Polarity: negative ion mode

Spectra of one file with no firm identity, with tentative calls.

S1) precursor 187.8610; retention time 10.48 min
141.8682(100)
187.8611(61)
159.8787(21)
Reads as inorganic or metal-containing ion.

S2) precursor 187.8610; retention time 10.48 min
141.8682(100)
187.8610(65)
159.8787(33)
Reads as inorganic or metal-containing ion.

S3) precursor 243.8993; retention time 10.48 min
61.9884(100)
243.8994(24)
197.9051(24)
Reads as inorganic or metal-containing ion. This scan alone may not settle the call.

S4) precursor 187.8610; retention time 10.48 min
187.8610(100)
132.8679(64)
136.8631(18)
Reads as inorganic or metal-containing ion. This scan alone may not settle the call.

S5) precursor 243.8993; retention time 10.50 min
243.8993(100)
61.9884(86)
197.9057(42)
Reads as inorganic or metal-containing ion. This scan alone may not settle the call.

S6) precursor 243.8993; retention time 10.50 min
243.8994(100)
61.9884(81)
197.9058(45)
Reads as inorganic or metal-containing ion. This scan alone may not settle the call.

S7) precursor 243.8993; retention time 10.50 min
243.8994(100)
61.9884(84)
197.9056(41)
Reads as inorganic or metal-containing ion. This scan alone may not settle the call.

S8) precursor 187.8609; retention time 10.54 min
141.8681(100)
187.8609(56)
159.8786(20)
Reads as inorganic or metal-containing ion.
